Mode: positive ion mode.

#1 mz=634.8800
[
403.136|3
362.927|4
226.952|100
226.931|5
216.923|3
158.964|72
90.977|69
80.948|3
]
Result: Likely inorganic or metal-containing ion. (p = 0.80). Retention 283 s.

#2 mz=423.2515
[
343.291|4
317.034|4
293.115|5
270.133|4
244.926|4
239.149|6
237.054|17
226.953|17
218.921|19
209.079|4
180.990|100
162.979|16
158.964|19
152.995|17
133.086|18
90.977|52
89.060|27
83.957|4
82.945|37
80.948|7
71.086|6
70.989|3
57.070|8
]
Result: Tentatively dibutyl 2-dibutoxyphosphorylbutanedioate, CCCCOC(=O)CC(C(=O)OCCCC)P(=O)(OCCCC)OCCCC (C20H39O7P, [M+H]+). This scan alone may not settle the call. (p = 0.58). Retention 279 s.
Fragment ions: 293.115: C12H22O6P+ | 237.054: C8H14O6P+ | 180.990: C4H6O6P+ | 162.979: C4H4O5P+ | 152.995: C3H6O5P+ | 133.086: C6H13O3+ | 89.060: C4H9O2+ | 71.086: C5H11+ | 57.070: C4H9+
Ranked candidates for C20H39O7P [M+H]+: dibutyl 2-dibutoxyphosphorylbutanedioate, CCCCOC(=O)CC(C(=O)OCCCC)P(=O)(OCCCC)OCCCC: 58% | not listed: 42%

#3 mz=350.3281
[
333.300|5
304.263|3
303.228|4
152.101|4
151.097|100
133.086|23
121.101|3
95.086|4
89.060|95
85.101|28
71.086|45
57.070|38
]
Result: Tentatively 2-[2-(2-tridecoxyethoxy)ethoxy]ethanol, CCCCCCCCCCCCCOCCOCCOCCO or a related isomer (C19H40O4, [M+NH4]+). (p = 0.58). Retention 283 s.
Fragment ions: 333.300: C19H41O4+ loss of NH3 | 151.097: C6H15O4+ | 95.086: C7H11+ | 85.101: C6H13+ | 71.086: C5H11+ | 57.070: C4H9+
Ranked candidates for C19H40O4 [M+NH4]+: 2-[2-(2-tridecoxyethoxy)ethoxy]ethanol, CCCCCCCCCCCCCOCCOCCOCCO: 58% | 2-[2-[2-(11-methyldodecoxy)ethoxy]ethoxy]ethanol, CC(C)CCCCCCCCCCOCCOCCOCCO: 7% | not listed: 35%

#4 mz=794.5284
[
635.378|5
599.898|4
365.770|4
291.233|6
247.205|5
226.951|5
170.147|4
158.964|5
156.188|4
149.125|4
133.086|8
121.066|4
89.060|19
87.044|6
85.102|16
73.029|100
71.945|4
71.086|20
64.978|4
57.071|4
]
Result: C40H76NO14+; most likely C40H72O14 as [M+NH4]+. No structure assigned. (p = 0.80). Retention 279 s.
Fragment ions: 291.233: C19H31O2+ | 247.205: C17H27O+ | 133.086: C6H13O3+ | 89.060: C4H9O2+ | 87.044: C4H7O2+ | 85.102: C6H13+ | 73.029: C3H5O2+ | 71.086: C5H11+ | 57.071: C4H9+
Ranked candidates for C40H72O14 [M+NH4]+: CCCCCCCCCc1ccc(OCCOCCOCCOCCOCCOCCOCCOCCOCCOCCOCCOCC(=O)OC)cc1: 12% | CCCCCCCCCc1ccc(OCCOCCOCCOCCOCCOCCOCCOCCOCCOCCOCCOCCC(=O)O)cc1: 10% | CCCCCCCCCc1ccc(OCCOCCOCCOCCOCCOCCOCCOCCOCCOCCOCCOCCOC=O)cc1 (in silico): 6% | not listed: 72%

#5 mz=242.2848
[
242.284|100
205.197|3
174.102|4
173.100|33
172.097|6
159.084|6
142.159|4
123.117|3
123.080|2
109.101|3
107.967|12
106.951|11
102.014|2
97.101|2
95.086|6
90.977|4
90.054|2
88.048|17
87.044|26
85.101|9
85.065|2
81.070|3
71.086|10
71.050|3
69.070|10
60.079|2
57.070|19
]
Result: Ion formula C16H36N+; adduct and structure open. Retention 280 s.

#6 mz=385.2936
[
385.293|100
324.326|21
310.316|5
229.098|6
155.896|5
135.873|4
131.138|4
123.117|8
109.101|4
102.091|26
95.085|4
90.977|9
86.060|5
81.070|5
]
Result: Ion formula C20H42NaO5+; adduct and structure open. This ion alone may not settle the call. Retention 278 s.

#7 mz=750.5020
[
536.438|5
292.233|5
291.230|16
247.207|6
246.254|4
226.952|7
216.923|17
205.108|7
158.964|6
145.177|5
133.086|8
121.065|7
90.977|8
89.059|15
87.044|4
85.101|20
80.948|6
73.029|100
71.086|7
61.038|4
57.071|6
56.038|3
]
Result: C38H72NO13+; most likely C38H68O13 as [M+NH4]+. No structure assigned. Likely class: Phenol ethers. (p = 0.82). Retention 281 s.
Fragment ions: 247.207: C17H27O+ | 205.108: C9H17O5+ | 133.086: C6H13O3+ | 121.065: C8H9O+ | 89.059: C4H9O2+ | 87.044: C4H7O2+ | 85.101: C6H13+ | 73.029: C3H5O2+ | 71.086: C5H11+ | 57.071: C4H9+
Ranked candidates for C38H68O13 [M+NH4]+: CCCCCCCCCc1ccc(OCCOCCOCCOCCOCCOCCOCCOCCOCCOCCOCCC(=O)O)cc1: 13% | CCCCCCCCCc1ccc(OCCOCCOCCOCCOCCOCCOCCOCCOCCOCCOCC(=O)OC)cc1: 10% | CCCCCCCCCc1ccc(OCCOCCOCCOCCOCCOCCOCCOCCOCCOCCOCCOC=O)cc1 (in silico): 10% | not listed: 67%

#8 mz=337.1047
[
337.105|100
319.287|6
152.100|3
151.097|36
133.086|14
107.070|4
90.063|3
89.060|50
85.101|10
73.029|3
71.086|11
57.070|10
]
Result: Fragments with one fitting formula: 107.070 C4H11O3+, 89.060 C4H9O2+, 85.101 C6H13+, 73.029 C3H5O2+, 71.086 C5H11+, 57.070 C4H9+. Candidate ion formulas, none certain: C13H22O8P+ (score 0.48, explains 78%); C18H18NaO5+ (score 0.09, explains 78%). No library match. Retention 278 s.

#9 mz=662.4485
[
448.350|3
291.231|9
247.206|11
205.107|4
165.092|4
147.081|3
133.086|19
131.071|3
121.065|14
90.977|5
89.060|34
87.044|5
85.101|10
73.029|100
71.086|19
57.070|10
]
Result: C34H64NO11+; most likely C34H60O11 as [M+NH4]+. No structure assigned. (p = 0.90). Retention 283 s.
Fragment ions: 291.231: C19H31O2+ | 247.206: C17H27O+ | 133.086: C6H13O3+ | 121.065: C8H9O+ | 89.060: C4H9O2+ | 87.044: C4H7O2+ | 85.101: C6H13+ | 73.029: C3H5O2+ | 71.086: C5H11+ | 57.070: C4H9+
Ranked candidates for C34H60O11 [M+NH4]+: CCCCCCCCCc1ccc(OCCOCCOCCOCCOCCOCCOCCOCCOCCOC=O)cc1 (in silico): 14% | CCCCCCCCCc1ccc(OCCOCCOCCOCCOCCOCCOCCOCCOCCC(=O)O)cc1: 13% | CCCCCCCCCc1ccc(OCCOCCOCCOCCOCCOCCOCCOCCOCC(=O)OC)cc1: 5% | not listed: 68%

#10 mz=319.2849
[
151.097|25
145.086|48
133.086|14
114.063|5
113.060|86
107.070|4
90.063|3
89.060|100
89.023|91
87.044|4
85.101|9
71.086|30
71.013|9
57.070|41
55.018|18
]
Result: Tentatively Triethylene Glycol Monododecyl Ether, CCCCCCCCCCCCOCCOCCOCCO or a related isomer (C18H38O4, [M+H]+). (p = 0.61). Retention 278 s.
Fragment ions: 151.097: C6H15O4+ | 145.086: C7H13O3+ | 113.060: C6H9O2+ | 89.023: C3H5O3+ | 87.044: C4H7O2+ | 85.101: C6H13+ | 71.086: C5H11+ | 71.013: C3H3O2+ | 57.070: C4H9+ | 55.018: C3H3O+
Ranked candidates for C18H38O4 [M+H]+: Triethylene Glycol Monododecyl Ether, CCCCCCCCCCCCOCCOCCOCCO: 61% | not listed: 39%

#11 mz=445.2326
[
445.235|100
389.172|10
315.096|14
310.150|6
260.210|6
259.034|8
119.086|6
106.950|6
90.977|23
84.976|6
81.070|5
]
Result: C20H39NaO7P+; most likely C20H39O7P as [M+Na]+. No structure assigned. This scan alone may not settle the call. (p = 0.89). Retention 279 s.
Fragment ions: 445.235: precursor | 389.172: C16H31NaO7P+ loss of C4H8 | 315.096: C12H21NaO6P+ | 259.034: C8H13NaO6P+ | 119.086: C9H11+ | 81.070: C6H9+
Ranked candidates for C20H39O7P [M+Na]+: dibutyl 2-dibutoxyphosphorylbutanedioate, CCCCOC(=O)CC(C(=O)OCCCC)P(=O)(OCCCC)OCCCC: 43% | CC(C)COC(=O)CC(C(=O)OCC(C)C)P(=O)(OCC(C)C)OCC(C)C (in silico): 3% | not listed: 54%

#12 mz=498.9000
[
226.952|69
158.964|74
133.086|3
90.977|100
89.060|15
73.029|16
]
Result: Reads as salt cluster ion (C7H3O10F6Na6+). (p = 0.96). Retention 281 s.

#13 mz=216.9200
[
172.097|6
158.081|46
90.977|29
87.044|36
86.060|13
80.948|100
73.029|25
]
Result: No formula scored well. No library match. Retention 283 s.

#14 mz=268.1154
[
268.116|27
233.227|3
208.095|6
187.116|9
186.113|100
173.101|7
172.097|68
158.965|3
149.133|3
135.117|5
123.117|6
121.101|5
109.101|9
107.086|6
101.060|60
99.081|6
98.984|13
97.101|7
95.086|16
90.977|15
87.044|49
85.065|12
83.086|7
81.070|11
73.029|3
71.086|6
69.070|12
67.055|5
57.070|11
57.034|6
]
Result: Fragments with one fitting formula: 109.101 C8H13+, 107.086 C8H11+, 99.081 C6H11O+, 97.101 C7H13+, 95.086 C7H11+, 87.044 C4H7O2+, 83.086 C6H11+, 81.070 C6H9+, 71.086 C5H11+, 69.070 C5H9+, 67.055 C5H7+, 57.070 C4H9+, 57.034 C3H5O+. Candidate ion formulas, none certain: C11H17F3NO3+ (score 0.09, explains 91%). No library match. Retention 279 s.

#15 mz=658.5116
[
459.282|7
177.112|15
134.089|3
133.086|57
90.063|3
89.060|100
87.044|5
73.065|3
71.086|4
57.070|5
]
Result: C33H72NO11+; most likely C33H68O11 as [M+NH4]+. No structure assigned. (p = 0.77). Retention 283 s.
Fragment ions: 459.282: C20H43O11+ | 177.112: C8H17O4+ | 133.086: C6H13O3+ | 89.060: C4H9O2+ | 87.044: C4H7O2+ | 57.070: C4H9+
Ranked candidates for C33H68O11 [M+NH4]+: C13-Alcohol-10-ethoxylate, CCCCCCCCCCCCCOCCOCCOCCOCCOCCOCCOCCOCCOCCOCCO: 23% | CCCCCCCCCCCC(C)OCCOCCOCCOCCOCCOCCOCCOCCOCCOCCO: 20% | CC(C)CCCCCCCCCCOCCOCCOCCOCCOCCOCCOCCOCCOCCOCCO: 5% | not listed: 52%

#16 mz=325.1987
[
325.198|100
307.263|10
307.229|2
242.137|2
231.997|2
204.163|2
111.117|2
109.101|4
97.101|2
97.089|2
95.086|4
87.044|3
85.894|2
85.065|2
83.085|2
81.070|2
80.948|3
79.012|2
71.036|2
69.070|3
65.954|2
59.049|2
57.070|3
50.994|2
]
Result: Best ion formula, uncertain: C16H30NaO5+. This scan alone may not settle the call. Retention 279 s.

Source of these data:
Mass spectrometer: Q Exactive
Sample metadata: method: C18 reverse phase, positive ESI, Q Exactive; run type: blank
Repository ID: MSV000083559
